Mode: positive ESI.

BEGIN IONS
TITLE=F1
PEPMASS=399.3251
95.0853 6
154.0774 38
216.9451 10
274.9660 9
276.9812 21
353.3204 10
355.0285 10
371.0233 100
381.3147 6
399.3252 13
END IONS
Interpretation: Ion formula probably C27H43O2+. Much of the strong signal is not assigned to this ion. tR 6.7 min.

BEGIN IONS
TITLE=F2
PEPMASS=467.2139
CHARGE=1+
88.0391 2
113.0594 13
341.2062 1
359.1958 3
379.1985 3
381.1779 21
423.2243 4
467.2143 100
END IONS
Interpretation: Neutral losses: CO2 to 423.2243. Small ions: 88.0391 C3H6NO2+. Candidate ion formulas, none certain: C24H32N2NaO6+ (100% of fragment height). tR 5.1 min.

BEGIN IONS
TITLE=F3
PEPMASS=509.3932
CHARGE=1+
81.0701 4 C6H9+
84.0807 5 C5H10N+
113.0596 7 C6H9O2+
123.1166 13 C9H15+
140.1431 66 C9H18N+
168.1384 4 C10H18NO+
321.1778 18
407.2146 24
423.2097 8
509.3921 100 C29H53N2O5+ (precursor)
END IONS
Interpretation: C29H53N2O5+; most likely C29H52N2O5 as [M+H]+. No structure assigned. Likely class: Fatty Acyls. tR 4.1 min.
Candidates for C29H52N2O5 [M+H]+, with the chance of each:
  6% CC1(C)CC(OC(=O)CCCCCCCCC(=O)OC2CC(C)(C)N(C=O)C(C)(C)C2)CC(C)(C)N1 (in silico)
  4% CC1(C)CC(OC(=O)CCCCCCCCC(=O)C(=O)OC2CC(C)(C)NC(C)(C)C2)CC(C)(C)N1 (in silico)
  3% CC1(C)CC(OC(=O)C(CCCCCCCC=O)C(=O)OC2CC(C)(C)NC(C)(C)C2)CC(C)(C)N1 (in silico)
  87% not listed

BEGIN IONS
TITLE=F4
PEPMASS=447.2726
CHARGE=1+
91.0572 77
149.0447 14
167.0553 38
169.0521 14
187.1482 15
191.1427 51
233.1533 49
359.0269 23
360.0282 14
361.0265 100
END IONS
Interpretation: Unknown. tR 6.1 min.

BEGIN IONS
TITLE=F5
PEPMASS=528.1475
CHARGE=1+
86.0599 68 C4H8NO+
89.0596 12
91.0541 27 C7H7+
134.0961 15 C9H12N+
154.0775 21 C12H10+•
162.0911 24 C10H12NO+
274.9806 54 C12H8BrN2O+
284.0020 53 C10H11BrN3O2+
362.0493 100 C16H17BrN3O2+
528.1474 32 C26H31BrN3O4+ (precursor)
END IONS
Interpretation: Ion formula probably C26H31BrN3O4+. tR 4.9 min.

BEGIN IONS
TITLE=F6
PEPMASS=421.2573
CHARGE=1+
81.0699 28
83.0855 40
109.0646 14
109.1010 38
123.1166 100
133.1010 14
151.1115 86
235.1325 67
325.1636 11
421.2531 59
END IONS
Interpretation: Candidate ion formulas, none certain: C24H37O6+ (97% of fragment height). Under C24H37O6+: fragment formulas: 325.1636 C17H25O6+, 235.1325 C14H19O3+, 151.1115 C10H15O+, 133.1010 C10H13+, 123.1166 C9H15+, 109.1010 C8H13+, 109.0646 C7H9O+, 83.0855 C6H11+, 81.0699 C6H9+. tR 5.7 min.

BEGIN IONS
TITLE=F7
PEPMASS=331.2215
81.0698 13 C6H9+
113.0594 100 C6H9O2+
123.1165 29 C9H15+
131.0700 5 C6H11O3+
140.1431 7 C9H18N+
198.1484 8 C11H20NO2+
238.1797 42 C14H24NO2+ loss of C2H7NO3
END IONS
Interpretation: Ion formula probably C16H31N2O5+. tR 4.2 min.

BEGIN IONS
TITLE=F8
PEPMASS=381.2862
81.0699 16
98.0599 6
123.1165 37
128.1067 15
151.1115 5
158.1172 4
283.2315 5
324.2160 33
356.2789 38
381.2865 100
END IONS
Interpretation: Small ions: 158.1172 C8H16NO2+, 151.1115 C10H15O+, 123.1165 C9H15+, 98.0599 C5H8NO+, 81.0699 C6H9+. tR 3.9 min.

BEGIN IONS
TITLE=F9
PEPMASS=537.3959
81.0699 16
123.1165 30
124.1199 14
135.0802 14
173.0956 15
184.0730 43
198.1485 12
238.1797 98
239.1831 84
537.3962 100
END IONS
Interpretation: Small ions: 135.0802 C9H11O+, 123.1165 C9H15+, 81.0699 C6H9+. tR 5.1 min.

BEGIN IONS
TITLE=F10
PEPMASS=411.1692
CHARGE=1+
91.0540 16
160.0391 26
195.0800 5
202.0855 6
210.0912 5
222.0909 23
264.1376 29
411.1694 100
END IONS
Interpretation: Small ions: 91.0540 C7H7+. Often a marker: 91.0540 (benzyl or tropylium); isomers are possible. Candidate ion formulas, none certain: C26H23N2O3+ (95% of fragment height); C18H27N4O5S+ (95% of fragment height). tR 4.6 min.

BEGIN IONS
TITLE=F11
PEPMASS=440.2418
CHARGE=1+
105.0333 15 C7H5O+
107.0853 5 C8H11+
119.0853 15 C9H11+
135.1166 5 C10H15+
165.0695 10 C13H9+
197.0956 39 C14H13O+
225.0906 100 C15H13O2+
END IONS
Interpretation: Ion formula probably C26H34NO5+. tR 5.3 min.

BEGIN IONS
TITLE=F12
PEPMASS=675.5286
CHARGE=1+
81.0698 6 C6H9+
123.1165 13 C9H15+
152.1431 11 C10H18N+
180.1378 6 C11H18NO+
198.1483 5 C11H20NO2+
238.1796 100 C14H24NO2+
356.2788 6 C20H38NO4+
507.4143 20 C30H55N2O4+
675.5294 53 C40H71N2O6+ (precursor)
END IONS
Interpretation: Ion formula probably C40H71N2O6+. tR 4.3 min.

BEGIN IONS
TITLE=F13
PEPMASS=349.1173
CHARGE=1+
113.0596 13 C6H9O2+
114.0627 6
160.0391 100 C9H6NO2+
202.0859 51 C12H12NO2+
349.1178 29 C20H17N2O4+ (precursor)
END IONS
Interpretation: [M+H]+ of C20H16N2O4; best candidate, uncertain: 2-[4-(1,3-dioxoisoindol-2-yl)butyl]isoindole-1,3-dione, O=C1c2ccccc2C(=O)N1CCCCN1C(=O)c2ccccc2C1=O. Likely class: Isoindoles and derivatives. tR 4.3 min.
Candidates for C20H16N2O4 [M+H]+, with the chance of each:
  56% 2-[4-(1,3-dioxoisoindol-2-yl)butyl]isoindole-1,3-dione, O=C1c2ccccc2C(=O)N1CCCCN1C(=O)c2ccccc2C1=O
  6% 1-[4-(2,3-dioxoindol-1-yl)butyl]indole-2,3-dione, O=C1C(=O)N(CCCCN2C(=O)C(=O)c3ccccc32)c2ccccc21
  4% 2-[4-(2,3-dioxoindol-1-yl)butyl]isoindole-1,3-dione, O=C1C(=O)N(CCCCN2C(=O)c3ccccc3C2=O)c2ccccc21
  34% not listed

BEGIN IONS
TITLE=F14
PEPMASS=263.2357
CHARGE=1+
81.0699 100 C6H9+
93.0697 29 C7H9+
95.0853 99 C7H11+
109.1009 70 C8H13+
121.1009 37 C9H13+
123.1165 43 C9H15+
133.1008 36 C10H13+
161.1321 35 C12H17+
245.2258 84 C18H29+ loss of H2O
263.2363 98 C18H31O+ (precursor)
END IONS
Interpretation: Ion formula C18H31O+; adduct and structure open. Likely class: Fatty Acyls. tR 5.0 min.

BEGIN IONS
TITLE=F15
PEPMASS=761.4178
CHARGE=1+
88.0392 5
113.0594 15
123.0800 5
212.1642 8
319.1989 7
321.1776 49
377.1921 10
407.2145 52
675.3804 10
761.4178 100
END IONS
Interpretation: Small ions: 88.0392 C3H6NO2+. tR 6.2 min.

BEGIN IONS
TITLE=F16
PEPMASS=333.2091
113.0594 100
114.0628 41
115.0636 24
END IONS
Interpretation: C16H30NO6+; most likely C16H26O6 as [M+NH4]+. No structure assigned. What was isolated is the M+1 isotope of that ion. tR 3.9 min.

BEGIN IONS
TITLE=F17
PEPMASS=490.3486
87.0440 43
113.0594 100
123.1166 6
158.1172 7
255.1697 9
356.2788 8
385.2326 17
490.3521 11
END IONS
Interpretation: Small ions: 123.1166 C9H15+, 87.0440 C4H7O2+. tR 4.3 min.

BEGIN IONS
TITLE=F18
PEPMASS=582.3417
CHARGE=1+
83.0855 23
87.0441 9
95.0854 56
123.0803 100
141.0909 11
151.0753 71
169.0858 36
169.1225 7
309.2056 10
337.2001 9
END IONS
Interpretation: Candidate ion formulas, none certain: C34H48NO7+ (100% of fragment height). Under C34H48NO7+: assigned ions: 337.2001 C19H29O5+, 309.2056 C18H29O4+, 169.1225 C10H17O2+, 169.0858 C9H13O3+, 151.0753 C9H11O2+, 141.0909 C8H13O2+, 123.0803 C8H11O+, 95.0854 C7H11+, 87.0441 C4H7O2+, 83.0855 C6H11+. tR 6.4 min.

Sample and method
Source: Homo sapiens
Acquired on: Q Exactive
Study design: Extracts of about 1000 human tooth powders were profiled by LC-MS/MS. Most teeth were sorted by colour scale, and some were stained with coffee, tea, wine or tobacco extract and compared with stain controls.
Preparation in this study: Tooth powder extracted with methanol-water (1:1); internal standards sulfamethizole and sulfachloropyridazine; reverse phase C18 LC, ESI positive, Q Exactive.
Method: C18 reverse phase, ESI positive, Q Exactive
Material: tooth powder
Extract: methanol-water (1:1)
Clinical group: no disease reported
Dataset: phase2 1000 teeth
Repository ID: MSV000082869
